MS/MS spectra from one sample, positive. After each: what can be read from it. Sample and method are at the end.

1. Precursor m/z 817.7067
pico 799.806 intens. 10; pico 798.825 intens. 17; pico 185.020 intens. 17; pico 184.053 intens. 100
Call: Tentative composition C47H96N2O6P+. What was isolated is the M+2 isotope of that ion. It comes off at 1471 s.

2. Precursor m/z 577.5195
pico 577.521 intens. 100 = C37H69O4+ precursor; pico 341.306 intens. 18 = C21H41O3+; pico 313.275 intens. 9 = C19H37O3+; pico 283.283 intens. 3; pico 282.280 intens. 5; pico 267.269 intens. 4 = C18H35O+; pico 265.272 intens. 19; pico 264.269 intens. 26; pico 252.269 intens. 3; pico 247.243 intens. 6 = C18H31+; pico 239.238 intens. 5 = C16H31O+; pico 237.239 intens. 8; pico 236.238 intens. 14; pico 219.211 intens. 12 = C16H27+; pico 163.149 intens. 3 = C12H19+; pico 151.148 intens. 4 = C11H19+; pico 149.133 intens. 10 = C11H17+; pico 137.133 intens. 9 = C10H17+; pico 135.117 intens. 25 = C10H15+; pico 123.117 intens. 16 = C9H15+; pico 121.101 intens. 27 = C9H13+; pico 111.117 intens. 10 = C8H15+; pico 111.081 intens. 8 = C7H11O+; pico 109.101 intens. 24 = C8H13+; pico 107.086 intens. 6 = C8H11+; pico 97.101 intens. 20 = C7H13+; pico 95.085 intens. 36 = C7H11+; pico 93.070 intens. 6 = C7H9+
Call: Tentative composition C37H69O4+. It comes off at 1429 s.

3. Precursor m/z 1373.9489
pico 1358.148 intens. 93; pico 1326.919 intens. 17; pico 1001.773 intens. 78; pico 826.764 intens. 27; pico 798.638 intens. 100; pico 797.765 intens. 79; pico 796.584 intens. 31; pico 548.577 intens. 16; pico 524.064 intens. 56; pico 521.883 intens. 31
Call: Tentative composition C75H139O17P2+. This ion alone may not settle the call. It comes off at 1472 s.

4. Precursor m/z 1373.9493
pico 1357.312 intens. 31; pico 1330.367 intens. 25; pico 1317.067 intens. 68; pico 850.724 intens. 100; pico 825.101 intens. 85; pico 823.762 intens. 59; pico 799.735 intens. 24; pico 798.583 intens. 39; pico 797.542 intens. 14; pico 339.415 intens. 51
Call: Tentative composition C75H139O17P2+. This ion alone may not settle the call. It comes off at 1480 s.

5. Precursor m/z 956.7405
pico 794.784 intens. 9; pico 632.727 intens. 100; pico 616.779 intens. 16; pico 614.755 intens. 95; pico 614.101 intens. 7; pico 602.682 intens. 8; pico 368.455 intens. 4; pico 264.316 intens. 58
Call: Ion formula C54H102NO12+; adduct and structure open. A better scan would help confirm this. It comes off at 1463 s.

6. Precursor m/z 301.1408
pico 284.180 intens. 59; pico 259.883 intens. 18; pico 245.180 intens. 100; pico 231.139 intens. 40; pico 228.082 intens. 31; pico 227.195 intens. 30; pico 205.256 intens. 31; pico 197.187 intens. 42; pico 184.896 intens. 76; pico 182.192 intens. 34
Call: Tentative composition C16H22NaO4+. It comes off at 1455 s.

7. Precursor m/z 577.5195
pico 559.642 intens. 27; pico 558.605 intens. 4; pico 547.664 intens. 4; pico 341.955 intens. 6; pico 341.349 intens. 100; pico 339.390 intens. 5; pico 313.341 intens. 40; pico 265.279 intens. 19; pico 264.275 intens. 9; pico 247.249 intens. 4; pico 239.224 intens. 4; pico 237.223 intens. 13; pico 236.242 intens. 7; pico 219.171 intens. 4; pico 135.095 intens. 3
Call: Ion formula C37H69O4+; adduct and structure open. A better scan would help confirm this. Some main peaks are unassigned, so the spectrum may be mixed. It comes off at 1430 s.

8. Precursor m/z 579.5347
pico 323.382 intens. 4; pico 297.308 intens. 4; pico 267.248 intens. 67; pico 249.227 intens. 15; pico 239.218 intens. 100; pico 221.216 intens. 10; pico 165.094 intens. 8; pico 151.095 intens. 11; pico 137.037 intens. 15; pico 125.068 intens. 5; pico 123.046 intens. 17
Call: Ion formula C37H71O4+; adduct and structure open. A better scan would help confirm this. It comes off at 1467 s.

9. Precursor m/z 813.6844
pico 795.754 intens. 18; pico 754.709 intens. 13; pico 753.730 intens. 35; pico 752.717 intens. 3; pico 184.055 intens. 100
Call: Tentative composition C47H94N2O6P+. A better scan would help confirm this. Some main peaks are unassigned, so the spectrum may be mixed. It comes off at 1437 s.

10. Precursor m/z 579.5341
pico 579.536 intens. 100 = C37H71O4+ precursor; pico 267.269 intens. 8 = C18H35O+; pico 249.259 intens. 3 = C18H33+; pico 239.237 intens. 15 = C16H31O+; pico 221.228 intens. 3; pico 165.164 intens. 3 = C12H21+; pico 151.149 intens. 4 = C11H19+; pico 137.133 intens. 12 = C10H17+; pico 125.133 intens. 3 = C9H17+; pico 123.117 intens. 25 = C9H15+; pico 111.117 intens. 12 = C8H15+; pico 109.101 intens. 42 = C8H13+; pico 97.101 intens. 25 = C7H13+; pico 95.085 intens. 59 = C7H11+
Call: Tentative composition C37H71O4+. It comes off at 1476 s.

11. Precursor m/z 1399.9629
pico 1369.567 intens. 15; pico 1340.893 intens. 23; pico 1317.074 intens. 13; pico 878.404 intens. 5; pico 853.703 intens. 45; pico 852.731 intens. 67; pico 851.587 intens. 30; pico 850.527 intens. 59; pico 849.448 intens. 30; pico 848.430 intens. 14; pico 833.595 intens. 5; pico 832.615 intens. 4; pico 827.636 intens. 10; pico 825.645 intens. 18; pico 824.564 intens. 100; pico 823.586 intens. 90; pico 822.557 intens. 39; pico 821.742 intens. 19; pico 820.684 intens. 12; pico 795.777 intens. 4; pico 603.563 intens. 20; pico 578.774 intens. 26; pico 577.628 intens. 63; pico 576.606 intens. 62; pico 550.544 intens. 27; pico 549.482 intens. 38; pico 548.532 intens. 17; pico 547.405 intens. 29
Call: Tentative composition C77H141O17P2+. This ion alone may not settle the call. Some main peaks are unassigned, so the spectrum may be mixed. It comes off at 1479 s.

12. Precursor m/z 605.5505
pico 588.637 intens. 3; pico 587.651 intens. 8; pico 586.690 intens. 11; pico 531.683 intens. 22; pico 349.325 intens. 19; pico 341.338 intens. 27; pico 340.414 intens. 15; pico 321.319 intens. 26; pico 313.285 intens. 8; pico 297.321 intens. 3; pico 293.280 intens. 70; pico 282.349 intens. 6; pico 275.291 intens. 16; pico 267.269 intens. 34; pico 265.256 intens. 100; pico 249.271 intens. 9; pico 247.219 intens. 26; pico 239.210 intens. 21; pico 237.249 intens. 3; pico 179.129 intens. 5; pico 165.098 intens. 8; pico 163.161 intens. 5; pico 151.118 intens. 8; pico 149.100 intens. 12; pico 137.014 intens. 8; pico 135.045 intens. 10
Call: Tentative composition C39H73O4+. It comes off at 1469 s.

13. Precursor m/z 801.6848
pico 783.721 intens. 17; pico 660.717 intens. 28; pico 659.722 intens. 3; pico 184.028 intens. 100 = C8H9O3P+•
Call: Tentative composition C46H94N2O6P+. (p = 0.74). It comes off at 1439 s.

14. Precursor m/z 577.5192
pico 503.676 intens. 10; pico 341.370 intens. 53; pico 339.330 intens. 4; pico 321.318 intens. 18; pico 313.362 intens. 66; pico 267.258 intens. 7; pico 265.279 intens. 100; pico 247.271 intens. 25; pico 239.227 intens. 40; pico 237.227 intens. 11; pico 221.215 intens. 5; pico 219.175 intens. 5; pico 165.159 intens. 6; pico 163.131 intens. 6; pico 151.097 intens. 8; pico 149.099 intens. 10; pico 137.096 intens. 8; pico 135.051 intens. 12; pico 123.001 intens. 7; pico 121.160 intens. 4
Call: Ion formula C37H69O4+; adduct and structure open. A better scan would help confirm this. Some main peaks are unassigned, so the spectrum may be mixed. It comes off at 1421 s.

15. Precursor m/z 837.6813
pico 837.679 intens. 5 = C47H95N2NaO6P+ precursor; pico 778.610 intens. 44 = C44H86NNaO6P+ (C3H9N lost); pico 777.598 intens. 4; pico 654.617 intens. 100; pico 653.605 intens. 18; pico 632.636 intens. 7 = C42H82NO2+; pico 146.982 intens. 23 = C2H5NaO4P+
Call: Probably SM 42:1;O2, C47H95N2O6P, as [M+Na]+. (p = 0.87). It comes off at 1442 s.

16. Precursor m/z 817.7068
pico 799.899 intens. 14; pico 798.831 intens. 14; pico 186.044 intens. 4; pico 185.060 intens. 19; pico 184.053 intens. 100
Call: Tentatively the lipid SM 42:1;O2 (C47H95N2O6P, [M+H]+). What was isolated is the M+2 isotope of that ion. (p = 0.63). It comes off at 1480 s.

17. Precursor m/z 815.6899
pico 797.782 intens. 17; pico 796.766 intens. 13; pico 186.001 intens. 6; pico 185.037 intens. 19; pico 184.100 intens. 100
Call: Tentatively the lipid SM 42:2;O2 (C47H93N2O6P, [M+H]+). What was isolated is the M+2 isotope of that ion. (p = 0.52). It comes off at 1420 s.

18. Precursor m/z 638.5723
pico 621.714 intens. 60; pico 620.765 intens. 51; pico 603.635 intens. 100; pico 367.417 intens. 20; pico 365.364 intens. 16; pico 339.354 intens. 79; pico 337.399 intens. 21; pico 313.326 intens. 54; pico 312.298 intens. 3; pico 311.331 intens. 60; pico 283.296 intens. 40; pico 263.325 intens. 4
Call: Ion formula C39H76NO5+; adduct and structure open. A better scan would help confirm this. Some main peaks are unassigned, so the spectrum may be mixed. It comes off at 1436 s.

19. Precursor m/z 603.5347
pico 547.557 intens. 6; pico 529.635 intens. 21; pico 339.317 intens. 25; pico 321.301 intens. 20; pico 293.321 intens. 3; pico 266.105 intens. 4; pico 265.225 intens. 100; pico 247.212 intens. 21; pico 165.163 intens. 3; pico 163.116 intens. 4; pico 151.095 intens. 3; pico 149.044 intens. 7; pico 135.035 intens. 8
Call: Tentative composition C39H71O4+. Some main peaks are unassigned, so the spectrum may be mixed. It comes off at 1418 s.

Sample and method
Source: Homo sapiens
Acquired on: LTQ Orbitrap Velos
Study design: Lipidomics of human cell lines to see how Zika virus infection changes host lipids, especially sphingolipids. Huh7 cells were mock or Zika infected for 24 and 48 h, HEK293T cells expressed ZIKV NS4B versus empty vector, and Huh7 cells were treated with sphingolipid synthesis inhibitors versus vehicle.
This injection: treatment: vehicle (DMSO); material: cultured cells (lipid extract); time: 72 h; strain: Huh7 cell line; method: positive ion mode lipidomics, LC-MS/MS
Study: A global lipid map defines a network essential for Zika virus replication
Keywords: lipidomics, Zika virus
